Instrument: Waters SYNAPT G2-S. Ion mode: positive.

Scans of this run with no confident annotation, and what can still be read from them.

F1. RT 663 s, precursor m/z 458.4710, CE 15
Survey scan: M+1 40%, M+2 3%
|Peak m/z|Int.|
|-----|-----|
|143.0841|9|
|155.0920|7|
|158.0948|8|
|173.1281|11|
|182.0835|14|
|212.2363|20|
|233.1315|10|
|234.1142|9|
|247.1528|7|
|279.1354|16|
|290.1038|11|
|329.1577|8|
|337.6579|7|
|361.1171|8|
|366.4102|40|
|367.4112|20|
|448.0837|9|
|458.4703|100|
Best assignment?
Ion C32H60N+, likely [M]+ of C32H60N; structure open.

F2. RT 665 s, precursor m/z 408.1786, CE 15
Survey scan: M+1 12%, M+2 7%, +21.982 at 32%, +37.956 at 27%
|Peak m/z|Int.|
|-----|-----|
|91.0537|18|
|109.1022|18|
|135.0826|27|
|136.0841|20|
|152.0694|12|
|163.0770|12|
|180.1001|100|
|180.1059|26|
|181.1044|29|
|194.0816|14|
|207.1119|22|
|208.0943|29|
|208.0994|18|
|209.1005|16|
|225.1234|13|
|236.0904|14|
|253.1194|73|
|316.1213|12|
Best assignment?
Small ions: 109.1022 C8H13+. Formula candidates: C16H30N3O7S+ (score 0.10, explains 96%). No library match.

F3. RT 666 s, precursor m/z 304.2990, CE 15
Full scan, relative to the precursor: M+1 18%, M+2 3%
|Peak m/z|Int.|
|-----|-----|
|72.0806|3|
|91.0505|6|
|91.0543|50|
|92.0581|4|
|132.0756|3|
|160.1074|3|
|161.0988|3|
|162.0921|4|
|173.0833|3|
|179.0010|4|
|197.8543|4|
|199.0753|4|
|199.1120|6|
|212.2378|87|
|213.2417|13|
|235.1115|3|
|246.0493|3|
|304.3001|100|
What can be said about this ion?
Tentatively Benzododecinium, CCCCCCCCCCCC[N+](C)(C)Cc1ccccc1 or a related isomer (C21H38N, [M]+). Class: Benzene and substituted derivatives. A better scan would help confirm this.
Ranked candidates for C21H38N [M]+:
- Benzododecinium, CCCCCCCCCCCC[N+](C)(C)Cc1ccccc1, p=58%
- none of these, p=42%
Peaks:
- 304.3001 C21H38N+ precursor
- 212.2378 C14H30N+
- 91.0543 C7H7+

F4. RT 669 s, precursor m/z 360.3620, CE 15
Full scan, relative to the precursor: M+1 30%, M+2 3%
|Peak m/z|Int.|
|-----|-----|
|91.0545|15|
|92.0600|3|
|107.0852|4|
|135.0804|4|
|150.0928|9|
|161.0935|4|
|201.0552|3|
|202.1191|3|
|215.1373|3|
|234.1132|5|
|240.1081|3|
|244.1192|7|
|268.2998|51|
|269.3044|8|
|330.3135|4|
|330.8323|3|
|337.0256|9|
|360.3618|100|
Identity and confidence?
Tentatively Cetalkonium, CCCCCCCCCCCCCCCC[N+](C)(C)Cc1ccccc1 or a related isomer (C25H46N, [M]+). Class: Benzene and substituted derivatives.
Ranked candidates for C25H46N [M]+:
- Cetalkonium, CCCCCCCCCCCCCCCC[N+](C)(C)Cc1ccccc1, p=62%
- none of these, p=38%
Peaks:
- 360.3618 C25H46N+ precursor
- 330.3135 C23H40N+
- 268.2998 C18H38N+
- 107.0852 C8H11+
- 91.0545 C7H7+

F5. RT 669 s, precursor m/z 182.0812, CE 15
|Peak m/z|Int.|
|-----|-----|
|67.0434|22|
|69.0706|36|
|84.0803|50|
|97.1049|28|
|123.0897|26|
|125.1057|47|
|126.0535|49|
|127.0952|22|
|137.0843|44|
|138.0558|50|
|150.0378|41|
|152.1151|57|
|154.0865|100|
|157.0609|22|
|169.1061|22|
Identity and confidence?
Tentative composition C9H12NO3+. The spectrum may be mixed.
Peaks:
- 154.0865 C8H12NO2+
- 138.0558 C7H8NO2+
- 126.0535 C6H8NO2+
- 84.0803 C5H10N+
- 69.0706 C5H9+

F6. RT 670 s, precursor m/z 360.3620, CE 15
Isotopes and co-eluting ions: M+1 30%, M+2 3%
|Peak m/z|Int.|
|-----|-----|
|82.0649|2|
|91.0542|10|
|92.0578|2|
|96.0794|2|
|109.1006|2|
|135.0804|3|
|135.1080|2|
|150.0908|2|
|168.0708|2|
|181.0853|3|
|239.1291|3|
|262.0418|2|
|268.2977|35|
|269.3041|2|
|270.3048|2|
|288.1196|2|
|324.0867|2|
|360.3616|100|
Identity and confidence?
Tentatively Cetalkonium, CCCCCCCCCCCCCCCC[N+](C)(C)Cc1ccccc1 or a related isomer (C25H46N, [M]+). Class: Benzene and substituted derivatives.
Ranked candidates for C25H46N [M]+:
- Cetalkonium, CCCCCCCCCCCCCCCC[N+](C)(C)Cc1ccccc1, p=62%
- none of these, p=38%
Peaks:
- 360.3616 C25H46N+ precursor
- 268.2977 C18H38N+
- 109.1006 C8H13+
- 96.0794 C6H10N+
- 91.0542 C7H7+
- 82.0649 C5H8N+

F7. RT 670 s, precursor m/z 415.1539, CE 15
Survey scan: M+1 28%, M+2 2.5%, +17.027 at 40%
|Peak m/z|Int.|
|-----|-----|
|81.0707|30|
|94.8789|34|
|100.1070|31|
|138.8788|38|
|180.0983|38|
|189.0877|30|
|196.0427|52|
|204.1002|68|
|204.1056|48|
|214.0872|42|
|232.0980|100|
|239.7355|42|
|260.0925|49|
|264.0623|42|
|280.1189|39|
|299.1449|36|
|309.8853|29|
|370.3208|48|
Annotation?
Small ions: 81.0707 C6H9+. No formula scored well. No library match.

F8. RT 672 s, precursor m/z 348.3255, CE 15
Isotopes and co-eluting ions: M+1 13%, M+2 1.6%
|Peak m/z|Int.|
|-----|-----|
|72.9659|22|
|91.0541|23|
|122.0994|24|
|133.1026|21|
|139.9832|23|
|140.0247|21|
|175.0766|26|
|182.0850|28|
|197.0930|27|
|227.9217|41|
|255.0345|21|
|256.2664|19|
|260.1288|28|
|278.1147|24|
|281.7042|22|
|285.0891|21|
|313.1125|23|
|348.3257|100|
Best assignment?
Tentative composition C23H42NO+. This spectrum alone may not be enough to confirm it. Much of the strong signal is not assigned to this ion.

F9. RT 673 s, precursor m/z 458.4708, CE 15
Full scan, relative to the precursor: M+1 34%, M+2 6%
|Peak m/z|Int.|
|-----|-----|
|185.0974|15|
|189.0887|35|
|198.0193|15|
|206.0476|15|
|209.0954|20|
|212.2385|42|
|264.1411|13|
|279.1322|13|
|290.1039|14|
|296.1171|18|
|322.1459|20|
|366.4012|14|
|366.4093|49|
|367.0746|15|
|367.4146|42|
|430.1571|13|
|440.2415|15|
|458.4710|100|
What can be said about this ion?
Tentative composition C32H60N+. A better scan would help confirm this. Much of the strong signal is not assigned to this ion.

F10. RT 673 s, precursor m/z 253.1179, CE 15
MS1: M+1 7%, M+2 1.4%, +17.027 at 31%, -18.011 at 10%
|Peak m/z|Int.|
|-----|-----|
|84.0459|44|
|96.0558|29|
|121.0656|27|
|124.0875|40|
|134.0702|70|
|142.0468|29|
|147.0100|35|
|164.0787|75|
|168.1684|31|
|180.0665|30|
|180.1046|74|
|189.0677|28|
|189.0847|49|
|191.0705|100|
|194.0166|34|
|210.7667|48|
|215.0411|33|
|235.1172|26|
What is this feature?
Small ions: 84.0459 C4H6NO+. No formula scored well. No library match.

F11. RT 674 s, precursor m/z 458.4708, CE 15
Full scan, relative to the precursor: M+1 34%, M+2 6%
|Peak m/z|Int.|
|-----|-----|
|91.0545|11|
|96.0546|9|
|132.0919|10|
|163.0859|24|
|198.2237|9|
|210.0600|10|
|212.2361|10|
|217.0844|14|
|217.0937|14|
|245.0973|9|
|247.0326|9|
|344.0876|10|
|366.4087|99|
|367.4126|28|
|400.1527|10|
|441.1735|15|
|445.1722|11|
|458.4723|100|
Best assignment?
Ion C32H60N+, likely [M]+ of C32H60N; structure open.

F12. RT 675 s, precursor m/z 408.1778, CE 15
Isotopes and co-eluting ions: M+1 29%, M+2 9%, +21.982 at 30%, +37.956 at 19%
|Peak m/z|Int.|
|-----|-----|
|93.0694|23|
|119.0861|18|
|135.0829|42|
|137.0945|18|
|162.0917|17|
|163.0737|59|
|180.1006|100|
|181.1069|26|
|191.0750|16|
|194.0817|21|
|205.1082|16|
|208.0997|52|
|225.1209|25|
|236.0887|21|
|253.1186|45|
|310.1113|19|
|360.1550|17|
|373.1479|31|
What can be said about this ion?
Formula candidates: C16H30N3O7S+ (score 0.08, explains 91%). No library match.

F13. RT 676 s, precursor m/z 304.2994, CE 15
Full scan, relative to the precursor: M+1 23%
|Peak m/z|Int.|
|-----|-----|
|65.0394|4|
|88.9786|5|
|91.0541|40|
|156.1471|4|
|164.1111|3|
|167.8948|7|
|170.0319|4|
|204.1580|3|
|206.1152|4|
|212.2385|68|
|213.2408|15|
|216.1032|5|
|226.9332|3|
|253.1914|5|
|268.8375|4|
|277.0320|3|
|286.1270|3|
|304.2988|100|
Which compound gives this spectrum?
Tentatively Benzododecinium, CCCCCCCCCCCC[N+](C)(C)Cc1ccccc1 or a related isomer (C21H38N, [M]+).
Ranked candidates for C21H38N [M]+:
- Benzododecinium, CCCCCCCCCCCC[N+](C)(C)Cc1ccccc1, p=62%
- benzyl-butyl-methyl-nonylazanium, CCCCCCCCC[N+](C)(CCCC)Cc1ccccc1, p=5%
- none of these, p=33%
Peaks:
- 304.2988 C21H38N+ precursor
- 212.2385 C14H30N+
- 91.0541 C7H7+
- 65.0394 C5H5+

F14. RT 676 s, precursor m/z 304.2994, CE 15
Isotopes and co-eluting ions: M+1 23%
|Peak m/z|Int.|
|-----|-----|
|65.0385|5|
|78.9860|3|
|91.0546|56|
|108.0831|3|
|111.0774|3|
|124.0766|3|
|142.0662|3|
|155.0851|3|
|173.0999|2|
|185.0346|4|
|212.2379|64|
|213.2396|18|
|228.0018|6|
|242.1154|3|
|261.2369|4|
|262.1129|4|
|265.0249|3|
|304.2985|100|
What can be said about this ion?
Tentatively Benzododecinium, CCCCCCCCCCCC[N+](C)(C)Cc1ccccc1 or a related isomer (C21H38N, [M]+). A better scan would help confirm this.
Ranked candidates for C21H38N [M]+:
- Benzododecinium, CCCCCCCCCCCC[N+](C)(C)Cc1ccccc1, p=58%
- benzyl-butyl-methyl-nonylazanium, CCCCCCCCC[N+](C)(CCCC)Cc1ccccc1, p=4%
- none of these, p=38%
Peaks:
- 304.2985 C21H38N+ precursor
- 212.2379 C14H30N+
- 91.0546 C7H7+
- 65.0385 C5H5+

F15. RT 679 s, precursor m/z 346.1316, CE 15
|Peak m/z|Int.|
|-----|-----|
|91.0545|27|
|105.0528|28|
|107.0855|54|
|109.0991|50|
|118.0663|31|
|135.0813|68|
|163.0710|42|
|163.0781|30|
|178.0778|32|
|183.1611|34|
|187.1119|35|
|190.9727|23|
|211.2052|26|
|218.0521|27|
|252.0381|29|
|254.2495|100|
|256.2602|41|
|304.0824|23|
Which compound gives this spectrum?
Small ions: 105.0528 C4H9O3+. No formula scored well. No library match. The spectrum may be mixed.
